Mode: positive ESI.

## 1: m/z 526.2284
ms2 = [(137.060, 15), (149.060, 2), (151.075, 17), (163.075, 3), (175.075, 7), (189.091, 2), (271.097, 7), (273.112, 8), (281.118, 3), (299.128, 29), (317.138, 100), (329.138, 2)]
[M+NH4]+ of C25H32O11; a weak lead is 4,7'-Epoxy-3'-methoxy-4',5,9,9'-lignanetetrol 9'-glucoside, COc1cc(C2Oc3c(O)cc(CCCO)cc3C2COC2OC(CO)C(O)C(O)C2O)ccc1O or something close to it. Class: 2-arylbenzofuran flavonoids. Elutes at 246 s.
Ranked candidates for C25H32O11 [M+NH4]+: 4,7'-Epoxy-3'-methoxy-4',5,9,9'-lignanetetrol 9'-glucoside, COc1cc(C2Oc3c(O)cc(CCCO)cc3C2COC2OC(CO)C(O)C(O)C2O)ccc1O: 0.28; Massonianoside D, COc1cc(C2Oc3c(O)cc(CCCO)cc3C2CO)ccc1OC1OC(CO)C(O)C(O)C1O: 0.04; something else: 0.68
Assigned peaks: 137.060 C8H9O2+; 151.075 C9H11O2+; 175.075 C11H11O2+; 271.097 C16H15O4+; 273.112 C16H17O4+; 299.128 C18H19O4+; 317.138 C18H21O5+

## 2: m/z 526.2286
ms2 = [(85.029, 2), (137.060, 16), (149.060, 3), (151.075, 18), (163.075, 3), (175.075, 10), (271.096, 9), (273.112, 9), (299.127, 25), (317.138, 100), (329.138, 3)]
[M+NH4]+ of C25H32O11; a weak lead is 4,7'-Epoxy-3'-methoxy-4',5,9,9'-lignanetetrol 9'-glucoside, COc1cc(C2Oc3c(O)cc(CCCO)cc3C2COC2OC(CO)C(O)C(O)C2O)ccc1O or something close to it. Class: 2-arylbenzofuran flavonoids. Elutes at 249 s.
Ranked candidates for C25H32O11 [M+NH4]+: 4,7'-Epoxy-3'-methoxy-4',5,9,9'-lignanetetrol 9'-glucoside, COc1cc(C2Oc3c(O)cc(CCCO)cc3C2COC2OC(CO)C(O)C(O)C2O)ccc1O: 0.28; Massonianoside D, COc1cc(C2Oc3c(O)cc(CCCO)cc3C2CO)ccc1OC1OC(CO)C(O)C(O)C1O: 0.04; something else: 0.68
Assigned peaks: 137.060 C8H9O2+; 151.075 C9H11O2+; 175.075 C11H11O2+; 271.096 C16H15O4+; 273.112 C16H17O4+; 299.127 C18H19O4+; 317.138 C18H21O5+

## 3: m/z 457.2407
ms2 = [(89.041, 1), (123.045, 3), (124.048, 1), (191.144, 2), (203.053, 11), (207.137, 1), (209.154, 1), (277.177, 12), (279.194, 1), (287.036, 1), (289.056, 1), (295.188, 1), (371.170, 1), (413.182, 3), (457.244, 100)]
Neutral losses: C6H12O6 to 277.177. Low-mass fragments fit 123.045 C7H7O2+. No confident formula. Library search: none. Elutes at 254 s.

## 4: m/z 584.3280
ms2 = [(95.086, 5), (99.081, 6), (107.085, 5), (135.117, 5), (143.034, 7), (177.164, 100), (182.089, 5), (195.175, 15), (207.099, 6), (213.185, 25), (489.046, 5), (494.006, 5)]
Low-mass fragments fit 135.117 C10H15+, 107.085 C8H11+, 99.081 C6H11O+, 95.086 C7H11+. No confident formula. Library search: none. Elutes at 246 s.

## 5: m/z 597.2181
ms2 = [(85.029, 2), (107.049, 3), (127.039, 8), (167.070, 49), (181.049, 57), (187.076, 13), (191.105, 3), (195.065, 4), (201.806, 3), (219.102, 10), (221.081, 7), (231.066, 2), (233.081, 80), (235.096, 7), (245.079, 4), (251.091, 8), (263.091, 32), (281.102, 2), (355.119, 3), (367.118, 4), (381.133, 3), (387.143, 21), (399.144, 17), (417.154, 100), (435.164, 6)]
[M+H]+ of C28H36O14; a weak lead is COc1cc(C(=O)C2COC(c3cc(OC)c(OC4OC(CO)C(O)C(O)C4O)c(OC)c3)C2CO)cc(OC)c1O or something close to it. Class: Lignan glycosides. Elutes at 261 s.
Assigned peaks: 167.070 C9H11O3+; 181.049 C9H9O4+; 187.076 C12H11O2+; 219.102 C13H15O3+; 221.081 C12H13O4+; 233.081 C13H13O4+; 235.096 C13H15O4+; 251.091 C13H15O5+; 263.091 C14H15O5+; 387.143 C21H23O7+; 399.144 C22H23O7+; 417.154 C22H25O8+; 435.164 C22H27O9+

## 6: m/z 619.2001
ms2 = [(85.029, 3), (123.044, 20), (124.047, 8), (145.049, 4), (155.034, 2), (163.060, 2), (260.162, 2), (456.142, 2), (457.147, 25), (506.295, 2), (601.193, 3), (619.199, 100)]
Ion C28H36NaO14+, likely [M+Na]+ of C28H36O14; structure open. Elutes at 261 s.
Assigned peaks: 85.029 C4H5O2+; 123.044 C7H7O2+; 145.049 C6H9O4+; 155.034 C7H7O4+; 163.060 C6H11O5+; 457.147 C22H26NaO9+; 619.199 C28H36NaO14+ (precursor)

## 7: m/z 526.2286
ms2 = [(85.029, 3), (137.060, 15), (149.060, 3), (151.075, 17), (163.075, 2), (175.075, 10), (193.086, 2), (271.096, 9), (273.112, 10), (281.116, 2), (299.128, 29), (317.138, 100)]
[M+NH4]+ of C25H32O11; a weak lead is 4,7'-Epoxy-3'-methoxy-4',5,9,9'-lignanetetrol 9'-glucoside, COc1cc(C2Oc3c(O)cc(CCCO)cc3C2COC2OC(CO)C(O)C(O)C2O)ccc1O or something close to it. Class: 2-arylbenzofuran flavonoids. Elutes at 248 s.
Ranked candidates for C25H32O11 [M+NH4]+: 4,7'-Epoxy-3'-methoxy-4',5,9,9'-lignanetetrol 9'-glucoside, COc1cc(C2Oc3c(O)cc(CCCO)cc3C2COC2OC(CO)C(O)C(O)C2O)ccc1O: 0.28; Massonianoside D, COc1cc(C2Oc3c(O)cc(CCCO)cc3C2CO)ccc1OC1OC(CO)C(O)C(O)C1O: 0.04; something else: 0.68
Assigned peaks: 137.060 C8H9O2+; 151.075 C9H11O2+; 175.075 C11H11O2+; 271.096 C16H15O4+; 273.112 C16H17O4+; 299.128 C18H19O4+; 317.138 C18H21O5+

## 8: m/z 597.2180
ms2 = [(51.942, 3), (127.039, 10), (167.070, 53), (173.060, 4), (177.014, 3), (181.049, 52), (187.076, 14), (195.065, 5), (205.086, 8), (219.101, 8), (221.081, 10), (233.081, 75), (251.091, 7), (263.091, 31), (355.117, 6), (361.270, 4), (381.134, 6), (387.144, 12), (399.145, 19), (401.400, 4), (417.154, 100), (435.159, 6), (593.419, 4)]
[M+H]+ of C28H36O14; a weak lead is COc1cc(C(=O)C2COC(c3cc(OC)c(OC4OC(CO)C(O)C(O)C4O)c(OC)c3)C2CO)cc(OC)c1O or something close to it. Class: Lignan glycosides. Elutes at 257 s.
Assigned peaks: 167.070 C9H11O3+; 181.049 C9H9O4+; 187.076 C12H11O2+; 195.065 C10H11O4+; 205.086 C12H13O3+; 219.101 C13H15O3+; 221.081 C12H13O4+; 233.081 C13H13O4+; 251.091 C13H15O5+; 263.091 C14H15O5+; 355.117 C20H19O6+; 387.144 C21H23O7+; 399.145 C22H23O7+; 417.154 C22H25O8+

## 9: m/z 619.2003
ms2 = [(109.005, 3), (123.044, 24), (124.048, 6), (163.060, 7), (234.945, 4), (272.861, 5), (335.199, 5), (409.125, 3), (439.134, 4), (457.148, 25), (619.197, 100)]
Ion C28H36NaO14+, likely [M+Na]+ of C28H36O14; structure open. Elutes at 258 s.
Assigned peaks: 123.044 C7H7O2+; 163.060 C6H11O5+; 409.125 C21H22NaO7+; 457.148 C22H26NaO9+; 619.197 C28H36NaO14+ (precursor)

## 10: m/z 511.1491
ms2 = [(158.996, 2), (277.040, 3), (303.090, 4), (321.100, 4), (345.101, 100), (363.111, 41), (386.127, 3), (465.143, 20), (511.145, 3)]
Neutral losses: CH2O2 to 465.143. Tentative formulas, best first: C29H23N2O7+ (92% of fragment height); C21H27N4O9S+ (97% of fragment height). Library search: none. Elutes at 250 s.

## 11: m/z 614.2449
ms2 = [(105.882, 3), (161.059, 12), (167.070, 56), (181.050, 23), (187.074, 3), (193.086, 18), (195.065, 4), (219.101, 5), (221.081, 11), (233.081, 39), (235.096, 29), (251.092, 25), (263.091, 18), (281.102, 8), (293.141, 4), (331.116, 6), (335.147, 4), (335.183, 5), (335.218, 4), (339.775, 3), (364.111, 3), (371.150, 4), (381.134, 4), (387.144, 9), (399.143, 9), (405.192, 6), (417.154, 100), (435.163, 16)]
[M+NH4]+ of C28H36O14; a weak lead is COc1cc(C(=O)C2COC(c3cc(OC)c(OC4OC(CO)C(O)C(O)C4O)c(OC)c3)C2CO)cc(OC)c1O or something close to it. Elutes at 255 s.
Assigned peaks: 161.059 C10H9O2+; 167.070 C9H11O3+; 181.050 C9H9O4+; 193.086 C11H13O3+; 219.101 C13H15O3+; 221.081 C12H13O4+; 233.081 C13H13O4+; 235.096 C13H15O4+; 251.092 C13H15O5+; 263.091 C14H15O5+; 281.102 C14H17O6+; 387.144 C21H23O7+; 405.192 C22H29O7+; 417.154 C22H25O8+

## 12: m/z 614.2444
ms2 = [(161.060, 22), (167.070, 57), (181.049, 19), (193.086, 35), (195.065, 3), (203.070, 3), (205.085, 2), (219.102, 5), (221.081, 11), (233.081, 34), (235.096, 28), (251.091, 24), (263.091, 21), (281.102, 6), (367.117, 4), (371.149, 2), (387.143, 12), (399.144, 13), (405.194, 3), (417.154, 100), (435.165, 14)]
[M+NH4]+ of C28H36O14; a weak lead is COc1cc(C(=O)C2COC(c3cc(OC)c(OC4OC(CO)C(O)C(O)C4O)c(OC)c3)C2CO)cc(OC)c1O or something close to it. Elutes at 256 s.
Assigned peaks: 161.060 C10H9O2+; 167.070 C9H11O3+; 181.049 C9H9O4+; 193.086 C11H13O3+; 219.102 C13H15O3+; 221.081 C12H13O4+; 233.081 C13H13O4+; 235.096 C13H15O4+; 251.091 C13H15O5+; 263.091 C14H15O5+; 281.102 C14H17O6+; 387.143 C21H23O7+; 417.154 C22H25O8+; 435.165 C22H27O9+

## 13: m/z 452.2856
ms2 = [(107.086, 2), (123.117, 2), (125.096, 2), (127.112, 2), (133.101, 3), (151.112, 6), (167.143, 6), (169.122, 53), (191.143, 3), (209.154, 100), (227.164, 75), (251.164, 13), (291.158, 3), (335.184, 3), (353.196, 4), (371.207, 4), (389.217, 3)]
Tentative composition C21H42NO9+. Elutes at 251 s.
Assigned peaks: 151.112 C10H15O+; 167.143 C11H19O+; 169.122 C10H17O2+; 209.154 C13H21O2+; 227.164 C13H23O3+; 353.196 C19H29O6+ (loss of C2H13NO3); 371.207 C19H31O7+ (loss of C2H11NO2)

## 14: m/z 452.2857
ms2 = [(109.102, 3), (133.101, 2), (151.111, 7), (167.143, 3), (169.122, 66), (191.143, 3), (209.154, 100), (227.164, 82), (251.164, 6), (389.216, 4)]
Tentative composition C21H42NO9+. Elutes at 253 s.
Assigned peaks: 151.111 C10H15O+; 169.122 C10H17O2+; 209.154 C13H21O2+; 227.164 C13H23O3+

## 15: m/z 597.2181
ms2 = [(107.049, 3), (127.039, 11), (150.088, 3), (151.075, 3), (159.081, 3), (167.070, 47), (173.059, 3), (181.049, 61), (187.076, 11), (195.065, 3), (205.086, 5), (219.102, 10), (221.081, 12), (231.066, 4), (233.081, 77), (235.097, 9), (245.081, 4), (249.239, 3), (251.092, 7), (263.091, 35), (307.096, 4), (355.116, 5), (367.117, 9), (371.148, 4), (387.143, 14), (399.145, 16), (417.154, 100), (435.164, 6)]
[M+H]+ of C28H36O14; a weak lead is COc1cc(C(=O)C2COC(c3cc(OC)c(OC4OC(CO)C(O)C(O)C4O)c(OC)c3)C2CO)cc(OC)c1O or something close to it. Class: Lignan glycosides. Elutes at 259 s.
Assigned peaks: 167.070 C9H11O3+; 181.049 C9H9O4+; 187.076 C12H11O2+; 205.086 C12H13O3+; 219.102 C13H15O3+; 221.081 C12H13O4+; 231.066 C13H11O4+; 233.081 C13H13O4+; 235.097 C13H15O4+; 245.081 C14H13O4+; 251.092 C13H15O5+; 263.091 C14H15O5+; 355.116 C20H19O6+; 371.148 C21H23O6+; 387.143 C21H23O7+; 399.145 C22H23O7+; 417.154 C22H25O8+; 435.164 C22H27O9+

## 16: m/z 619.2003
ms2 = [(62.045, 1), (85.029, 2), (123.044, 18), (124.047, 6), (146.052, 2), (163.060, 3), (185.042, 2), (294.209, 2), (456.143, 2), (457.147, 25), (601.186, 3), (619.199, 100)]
Ion C28H36NaO14+, likely [M+Na]+ of C28H36O14; structure open. Elutes at 259 s.
Assigned peaks: 85.029 C4H5O2+; 123.044 C7H7O2+; 163.060 C6H11O5+; 185.042 C6H10NaO5+; 457.147 C22H26NaO9+; 619.199 C28H36NaO14+ (precursor)

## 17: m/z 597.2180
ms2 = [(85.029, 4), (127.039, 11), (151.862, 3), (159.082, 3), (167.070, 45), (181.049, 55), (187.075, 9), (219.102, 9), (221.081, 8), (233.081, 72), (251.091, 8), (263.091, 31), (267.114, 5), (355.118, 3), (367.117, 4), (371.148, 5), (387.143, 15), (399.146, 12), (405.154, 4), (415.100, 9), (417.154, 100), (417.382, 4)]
[M+H]+ of C28H36O14; a weak lead is COc1cc(C(=O)C2COC(c3cc(OC)c(OC4OC(CO)C(O)C(O)C4O)c(OC)c3)C2CO)cc(OC)c1O or something close to it. Class: Lignan glycosides. Elutes at 258 s.
Assigned peaks: 167.070 C9H11O3+; 181.049 C9H9O4+; 187.075 C12H11O2+; 219.102 C13H15O3+; 221.081 C12H13O4+; 233.081 C13H13O4+; 251.091 C13H15O5+; 263.091 C14H15O5+; 371.148 C21H23O6+; 387.143 C21H23O7+; 399.146 C22H23O7+; 405.154 C21H25O8+; 417.154 C22H25O8+

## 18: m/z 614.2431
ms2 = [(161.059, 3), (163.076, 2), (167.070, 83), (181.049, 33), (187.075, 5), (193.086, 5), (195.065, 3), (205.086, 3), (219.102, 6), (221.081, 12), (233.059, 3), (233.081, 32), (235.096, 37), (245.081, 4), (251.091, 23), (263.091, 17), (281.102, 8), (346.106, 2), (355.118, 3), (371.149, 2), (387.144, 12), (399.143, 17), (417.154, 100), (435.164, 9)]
[M+NH4]+ of C28H36O14; a weak lead is COc1cc(C(=O)C2COC(c3cc(OC)c(OC4OC(CO)C(O)C(O)C4O)c(OC)c3)C2CO)cc(OC)c1O or something close to it. Class: Lignan glycosides. Elutes at 261 s.
Assigned peaks: 167.070 C9H11O3+; 181.049 C9H9O4+; 187.075 C12H11O2+; 193.086 C11H13O3+; 219.102 C13H15O3+; 221.081 C12H13O4+; 233.081 C13H13O4+; 235.096 C13H15O4+; 251.091 C13H15O5+; 263.091 C14H15O5+; 281.102 C14H17O6+; 387.144 C21H23O7+; 417.154 C22H25O8+; 435.164 C22H27O9+

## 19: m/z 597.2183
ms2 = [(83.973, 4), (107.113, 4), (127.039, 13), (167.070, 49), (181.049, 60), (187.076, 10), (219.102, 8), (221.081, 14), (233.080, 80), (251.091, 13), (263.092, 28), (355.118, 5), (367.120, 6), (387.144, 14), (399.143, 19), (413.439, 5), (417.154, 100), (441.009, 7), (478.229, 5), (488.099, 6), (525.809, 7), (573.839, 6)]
[M+H]+ of C28H36O14; a weak lead is COc1cc(C(=O)C2COC(c3cc(OC)c(OC4OC(CO)C(O)C(O)C4O)c(OC)c3)C2CO)cc(OC)c1O or something close to it. Class: Lignan glycosides. Elutes at 253 s.
Assigned peaks: 167.070 C9H11O3+; 181.049 C9H9O4+; 187.076 C12H11O2+; 219.102 C13H15O3+; 221.081 C12H13O4+; 233.080 C13H13O4+; 251.091 C13H15O5+; 263.092 C14H15O5+; 355.118 C20H19O6+; 387.144 C21H23O7+; 399.143 C22H23O7+; 417.154 C22H25O8+

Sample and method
Organism or sample type: Origanum
Mass spectrometer: Orbitrap Fusion
Setting: botanical garden, adult live plants
Material: leaf
Title: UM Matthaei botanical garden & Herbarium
Keywords: Plant peptides
MassIVE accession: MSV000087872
